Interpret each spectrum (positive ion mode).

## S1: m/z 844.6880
peak(262.2543, 26) "C18H32N+"
peak(280.2639, 61) "C18H34NO+"
peak(281.2547, 15)
peak(298.2729, 41) "C18H36NO2+"
peak(384.3829, 9) "C24H50NO2+"
peak(628.5912, 13) "C38H78NO5+"
peak(646.6146, 30) "C42H80NO3+ (loss of C6H14O7)"
peak(647.6176, 12)
peak(664.6234, 100) "C42H82NO4+ (loss of C6H12O6)"
peak(665.6292, 29)
peak(667.6356, 8)
peak(682.6298, 47) "C42H84NO5+ (loss of C6H10O5)"
peak(683.6307, 10)
peak(842.6288, 10)
A weak lead: HexCer 42:1;O4, C48H93NO10, [M+H]+. (p = 0.55). Observed at 10.6 min.

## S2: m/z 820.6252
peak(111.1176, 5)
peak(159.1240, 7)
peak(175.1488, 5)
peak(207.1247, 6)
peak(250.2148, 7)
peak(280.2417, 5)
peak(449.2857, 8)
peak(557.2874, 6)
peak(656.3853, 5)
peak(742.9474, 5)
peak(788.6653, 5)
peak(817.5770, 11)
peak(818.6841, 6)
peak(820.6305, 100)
Ion formula C46H87NNaO9+; adduct and structure open. Another ion of the same compound would help confirm this. Observed at 10.3 min.

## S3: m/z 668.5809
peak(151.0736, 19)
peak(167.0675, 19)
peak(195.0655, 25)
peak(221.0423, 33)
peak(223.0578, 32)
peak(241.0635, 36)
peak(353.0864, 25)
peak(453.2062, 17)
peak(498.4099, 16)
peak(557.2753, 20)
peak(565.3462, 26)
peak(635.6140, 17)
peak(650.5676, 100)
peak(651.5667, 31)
Tentative composition C40H78NO6+. Much of the strong signal is not assigned to this ion. Observed at 10.0 min.

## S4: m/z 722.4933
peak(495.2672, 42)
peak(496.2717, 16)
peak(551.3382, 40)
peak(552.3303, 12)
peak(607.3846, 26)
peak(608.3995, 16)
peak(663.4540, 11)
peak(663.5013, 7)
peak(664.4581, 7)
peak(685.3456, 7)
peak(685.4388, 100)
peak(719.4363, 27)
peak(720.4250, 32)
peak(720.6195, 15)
Formula candidates: C37H73NO10P+ (score 0.12, explains 48%). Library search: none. Observed at 10.4 min.

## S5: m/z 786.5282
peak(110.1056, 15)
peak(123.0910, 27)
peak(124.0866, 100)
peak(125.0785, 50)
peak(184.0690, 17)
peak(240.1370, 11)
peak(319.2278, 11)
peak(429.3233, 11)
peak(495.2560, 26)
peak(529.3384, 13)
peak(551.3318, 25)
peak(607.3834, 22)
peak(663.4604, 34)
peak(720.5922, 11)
Tentative composition C42H77NO10P+. Observed at 10.4 min.

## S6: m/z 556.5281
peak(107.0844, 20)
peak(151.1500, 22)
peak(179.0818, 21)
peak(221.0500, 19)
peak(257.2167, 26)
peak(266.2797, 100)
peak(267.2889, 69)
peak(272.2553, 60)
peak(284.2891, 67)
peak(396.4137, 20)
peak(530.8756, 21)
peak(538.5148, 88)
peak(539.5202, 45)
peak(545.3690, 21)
Ion formula C34H70NO4+; adduct and structure open. Much of the strong signal is not assigned to this ion. Observed at 9.9 min.

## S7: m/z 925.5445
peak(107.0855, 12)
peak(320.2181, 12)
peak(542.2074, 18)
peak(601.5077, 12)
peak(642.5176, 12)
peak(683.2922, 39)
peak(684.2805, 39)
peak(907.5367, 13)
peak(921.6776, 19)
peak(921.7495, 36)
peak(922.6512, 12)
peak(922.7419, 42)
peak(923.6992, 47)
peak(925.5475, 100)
Mass differences fit H2O to 907.5367. Fragments with one fitting formula: 107.0855 C8H11+. Formula: undetermined. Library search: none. Observed at 11.0 min.

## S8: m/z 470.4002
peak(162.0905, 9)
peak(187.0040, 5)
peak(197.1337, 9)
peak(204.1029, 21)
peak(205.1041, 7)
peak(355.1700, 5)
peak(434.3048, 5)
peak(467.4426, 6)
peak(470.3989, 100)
Formula candidates: C31H52NO2+ (score 0.61, explains 48%). Top candidate: [M+H]+ of C31H51NO2. Assuming C31H52NO2+: fragments: 204.1029 C12H14NO2+, 197.1337 C15H17+, 162.0905 C10H12NO+. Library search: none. Observed at 11.0 min.

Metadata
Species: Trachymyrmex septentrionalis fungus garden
Acquired on: maXis
Study design: Fungus garden extracts from Trachymyrmex septentrionalis ant colonies were profiled by LC-MS/MS to test an ion identity networking workflow. The design is observational across colonies, with methanol blanks and a standard mix.
Extract: dichloromethane-methanol 2:1
Method: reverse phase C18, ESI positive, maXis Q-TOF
Material: fungus garden
Latitude and longitude as deposited: 32.55 N, 82.12 W
Dataset: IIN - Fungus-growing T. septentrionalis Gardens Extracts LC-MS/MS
